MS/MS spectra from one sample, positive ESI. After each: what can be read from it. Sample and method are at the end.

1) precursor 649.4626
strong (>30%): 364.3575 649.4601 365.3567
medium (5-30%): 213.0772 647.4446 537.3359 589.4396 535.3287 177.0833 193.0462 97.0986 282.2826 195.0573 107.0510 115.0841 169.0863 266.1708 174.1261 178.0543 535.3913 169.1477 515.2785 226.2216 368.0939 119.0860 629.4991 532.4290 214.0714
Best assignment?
Losses from the precursor: C2H4O2 to 589.4396. Small ions: 119.0860 C9H11+. Retention time: 566 s.

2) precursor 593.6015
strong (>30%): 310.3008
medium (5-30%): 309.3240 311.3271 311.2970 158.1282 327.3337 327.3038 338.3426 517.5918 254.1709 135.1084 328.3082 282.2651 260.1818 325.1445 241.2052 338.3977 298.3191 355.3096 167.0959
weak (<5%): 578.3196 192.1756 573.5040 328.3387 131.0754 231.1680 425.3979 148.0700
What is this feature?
Tentative composition C38H77N2O2+. A better scan would help confirm this. Retention time: 570 s.

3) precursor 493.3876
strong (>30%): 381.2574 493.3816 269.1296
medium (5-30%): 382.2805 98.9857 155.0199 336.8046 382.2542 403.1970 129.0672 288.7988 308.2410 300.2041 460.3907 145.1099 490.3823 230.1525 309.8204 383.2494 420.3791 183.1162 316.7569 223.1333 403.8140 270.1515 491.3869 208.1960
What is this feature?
Tentative composition C28H54NaO5+. A better scan would help confirm this. Retention time: 573 s.

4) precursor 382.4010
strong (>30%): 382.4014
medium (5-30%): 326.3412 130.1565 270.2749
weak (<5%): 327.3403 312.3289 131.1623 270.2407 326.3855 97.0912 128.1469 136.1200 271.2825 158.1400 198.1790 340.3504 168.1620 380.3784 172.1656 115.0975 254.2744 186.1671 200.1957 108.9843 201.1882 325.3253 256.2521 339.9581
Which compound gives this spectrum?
Tentative composition C25H52NO+. A better scan would help confirm this. Retention time: 573 s.

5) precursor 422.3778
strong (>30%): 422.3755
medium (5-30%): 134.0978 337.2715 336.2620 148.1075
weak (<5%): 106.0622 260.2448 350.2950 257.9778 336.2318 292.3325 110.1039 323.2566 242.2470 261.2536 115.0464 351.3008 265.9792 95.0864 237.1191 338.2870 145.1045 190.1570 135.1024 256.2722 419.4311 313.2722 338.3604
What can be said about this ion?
Tentative composition C30H48N+. Retention time: 574 s.

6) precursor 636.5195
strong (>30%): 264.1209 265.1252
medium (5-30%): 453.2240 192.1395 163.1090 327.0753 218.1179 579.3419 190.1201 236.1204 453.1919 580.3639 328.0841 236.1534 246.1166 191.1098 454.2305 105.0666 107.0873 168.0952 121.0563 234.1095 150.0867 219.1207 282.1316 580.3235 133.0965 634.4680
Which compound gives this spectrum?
Small ions: 133.0965 C5H13N2O2+. Retention time: 574 s.

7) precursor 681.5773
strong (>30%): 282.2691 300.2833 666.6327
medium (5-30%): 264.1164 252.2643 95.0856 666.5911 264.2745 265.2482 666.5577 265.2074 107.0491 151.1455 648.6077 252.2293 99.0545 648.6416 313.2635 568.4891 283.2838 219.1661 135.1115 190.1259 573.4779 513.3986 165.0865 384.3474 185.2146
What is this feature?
Small ions: 135.1115 C5H15N2O2+, 95.0856 C7H11+. Retention time: 574 s.

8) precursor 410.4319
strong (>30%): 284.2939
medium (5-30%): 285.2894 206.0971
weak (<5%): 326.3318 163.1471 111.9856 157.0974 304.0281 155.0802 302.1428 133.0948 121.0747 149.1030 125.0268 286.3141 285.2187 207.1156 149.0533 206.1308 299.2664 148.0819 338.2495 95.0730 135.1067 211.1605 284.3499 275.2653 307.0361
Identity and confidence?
C27H56NO+; most likely C27H55NO as [M+H]+. No structure assigned. A better scan would help confirm this. Confidence 0.81. Retention time: 579 s.
Peak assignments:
  163.1471: C12H19+
  284.2939: C18H38NO+ (C9H18 lost)
Candidates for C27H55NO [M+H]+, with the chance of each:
  N-nonyloctadecanamide, CCCCCCCCCCCCCCCCCC(=O)NCCCCCCCCC, p=11%
  N-(7-methyloctyl)octadecanamide, CCCCCCCCCCCCCCCCCC(=O)NCCCCCCC(C)C, p=3%
  other, p=86%

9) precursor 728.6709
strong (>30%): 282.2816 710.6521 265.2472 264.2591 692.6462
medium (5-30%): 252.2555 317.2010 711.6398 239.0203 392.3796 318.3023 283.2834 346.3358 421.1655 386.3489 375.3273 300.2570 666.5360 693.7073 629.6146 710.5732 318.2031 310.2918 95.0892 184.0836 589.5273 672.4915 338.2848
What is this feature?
Tentative composition C44H90NO6+. A better scan would help confirm this. Retention time: 581 s.

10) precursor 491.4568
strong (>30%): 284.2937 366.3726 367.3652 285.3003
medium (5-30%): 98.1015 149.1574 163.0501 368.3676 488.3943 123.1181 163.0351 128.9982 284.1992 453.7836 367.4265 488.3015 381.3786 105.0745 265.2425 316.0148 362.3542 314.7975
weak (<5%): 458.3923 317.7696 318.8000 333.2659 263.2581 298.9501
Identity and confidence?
Tentative formulas, best first: C31H59N2O2+ (score 0.35, explains 51%). Retention time: 581 s.

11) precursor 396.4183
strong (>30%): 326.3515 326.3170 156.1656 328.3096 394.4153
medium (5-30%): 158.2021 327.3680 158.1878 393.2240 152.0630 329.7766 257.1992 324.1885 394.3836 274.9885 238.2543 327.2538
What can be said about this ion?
Ion formula C26H54NO+; adduct and structure open. A better scan would help confirm this. Retention time: 586 s.

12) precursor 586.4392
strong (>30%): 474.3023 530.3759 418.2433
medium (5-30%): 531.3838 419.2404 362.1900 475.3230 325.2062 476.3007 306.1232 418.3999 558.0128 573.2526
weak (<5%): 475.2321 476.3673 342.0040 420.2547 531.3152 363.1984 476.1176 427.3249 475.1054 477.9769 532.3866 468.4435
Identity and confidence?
Tentative composition C36H61NO3P+. A better scan would help confirm this. Much of the strong signal is not assigned to this ion. Retention time: 588 s.

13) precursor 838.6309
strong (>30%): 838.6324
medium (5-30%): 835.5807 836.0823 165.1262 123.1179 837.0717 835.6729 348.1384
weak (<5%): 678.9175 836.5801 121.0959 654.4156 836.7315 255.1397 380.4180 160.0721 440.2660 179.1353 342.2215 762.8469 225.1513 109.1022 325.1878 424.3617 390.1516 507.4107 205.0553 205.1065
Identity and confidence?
Tentative composition C46H89NNaO10+. This ion alone may not settle the call. Retention time: 594 s.

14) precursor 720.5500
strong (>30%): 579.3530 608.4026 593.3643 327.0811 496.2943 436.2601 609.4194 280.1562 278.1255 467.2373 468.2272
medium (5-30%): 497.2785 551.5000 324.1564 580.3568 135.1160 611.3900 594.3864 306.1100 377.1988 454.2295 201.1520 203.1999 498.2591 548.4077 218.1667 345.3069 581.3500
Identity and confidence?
Tentative composition C39H79NO8P+. Retention time: 594 s.

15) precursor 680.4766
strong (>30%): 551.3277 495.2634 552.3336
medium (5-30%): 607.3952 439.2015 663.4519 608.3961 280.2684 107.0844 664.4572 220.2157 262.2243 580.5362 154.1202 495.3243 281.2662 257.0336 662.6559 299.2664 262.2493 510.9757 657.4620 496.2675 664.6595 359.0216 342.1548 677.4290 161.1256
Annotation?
[M+NH4]+ of C42H63O4P, probably Tris(2,4-di-tert-butylphenyl)phosphate, CC(C)(C)c1ccc(OP(=O)(Oc2ccc(C(C)(C)C)cc2C(C)(C)C)Oc2ccc(C(C)(C)C)cc2C(C)(C)C)c(C(C)(C)C)c1. Likely class: Organic phosphoric acids and derivatives. Confidence 0.80. Retention time: 625 s.
Peak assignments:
  107.0844: C8H11+
  439.2015: C26H32O4P+
  495.2634: C30H40O4P+ (C12H27N lost)
  551.3277: C34H48O4P+ (C8H19N lost)
  607.3952: C38H56O4P+ (C4H11N lost)
  663.4519: C42H64O4P+ (NH3 lost)
Candidates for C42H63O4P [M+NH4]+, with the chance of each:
  Tris(2,4-di-tert-butylphenyl)phosphate, CC(C)(C)c1ccc(OP(=O)(Oc2ccc(C(C)(C)C)cc2C(C)(C)C)Oc2ccc(C(C)(C)C)cc2C(C)(C)C)c(C(C)(C)C)c1, p=80%
  other, p=20%

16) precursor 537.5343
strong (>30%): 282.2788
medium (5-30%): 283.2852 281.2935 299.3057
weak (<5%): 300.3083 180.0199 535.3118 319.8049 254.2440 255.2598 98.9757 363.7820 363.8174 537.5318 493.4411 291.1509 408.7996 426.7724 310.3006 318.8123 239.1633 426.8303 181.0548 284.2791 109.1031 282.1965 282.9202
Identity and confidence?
Tentatively N-[2-(hexadecanoylamino)ethyl]hexadecanamide, CCCCCCCCCCCCCCCC(=O)NCCNC(=O)CCCCCCCCCCCCCCC or a related isomer (C34H68N2O2, [M+H]+). Likely class: Fatty Acyls. Confidence 0.67. Retention time: 626 s.
Peak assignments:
  281.2935: C18H37N2+
  282.2788: C18H36NO+
  299.3057: C18H39N2O+
  537.5318: precursor
Candidates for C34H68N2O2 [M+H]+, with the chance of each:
  N-[2-(hexadecanoylamino)ethyl]hexadecanamide, CCCCCCCCCCCCCCCC(=O)NCCNC(=O)CCCCCCCCCCCCCCC, p=67%
  other, p=33%

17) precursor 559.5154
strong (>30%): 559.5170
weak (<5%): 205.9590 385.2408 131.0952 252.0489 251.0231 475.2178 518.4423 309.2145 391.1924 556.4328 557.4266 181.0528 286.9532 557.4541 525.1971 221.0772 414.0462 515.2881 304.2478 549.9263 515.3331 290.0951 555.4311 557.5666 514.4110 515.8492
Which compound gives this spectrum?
Ion formula C34H68N2NaO2+; adduct and structure open. This ion alone may not settle the call. Retention time: 627 s.

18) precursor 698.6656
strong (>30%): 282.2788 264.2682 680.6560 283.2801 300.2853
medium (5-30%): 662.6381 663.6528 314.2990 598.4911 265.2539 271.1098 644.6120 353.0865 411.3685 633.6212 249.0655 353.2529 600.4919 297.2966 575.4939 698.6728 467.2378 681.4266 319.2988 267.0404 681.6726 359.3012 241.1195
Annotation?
C43H88NO5+; most likely C43H87NO5 as [M+H]+. No structure assigned. Confidence 0.90. Retention time: 628 s.
Peak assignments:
  264.2682: C18H34N+
  265.2539: C18H33O+
  282.2788: C18H36NO+
  319.2988: C22H39O+
  633.6212: C42H81O3+ (CH7NO2 lost)
  680.6560: C43H86NO4+ (H2O lost)
  698.6728: precursor

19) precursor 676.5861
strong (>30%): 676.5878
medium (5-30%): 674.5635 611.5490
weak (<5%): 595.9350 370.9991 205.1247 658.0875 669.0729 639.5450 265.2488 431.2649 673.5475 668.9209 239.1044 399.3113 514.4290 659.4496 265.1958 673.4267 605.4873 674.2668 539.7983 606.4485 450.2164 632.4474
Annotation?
Tentative composition C40H79NNaO5+. This ion alone may not settle the call. Retention time: 647 s.

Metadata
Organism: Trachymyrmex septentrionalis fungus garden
MS platform: maXis
Study design: Fungus garden extracts from Trachymyrmex septentrionalis ant colonies were profiled by LC-MS/MS to test an ion identity networking workflow. The design is observational across colonies, with methanol blanks and a standard mix.
Preparation in this study: Fungus gardens extracted with dichloromethane:methanol 2:1; UltiMate 3000 UPLC, Kinetex C18 1.7 um 50x2.1 mm column, maXis Q-TOF, ESI positive.
Material: fungus garden
Method: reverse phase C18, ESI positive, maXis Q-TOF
Latitude and longitude as deposited: 33.08 N, 81.77 W
Extract: dichloromethane-methanol 2:1
Project: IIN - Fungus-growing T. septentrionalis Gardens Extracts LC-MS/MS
Keywords: Trachymyrmex septentrionalis, Fungus-growing ants
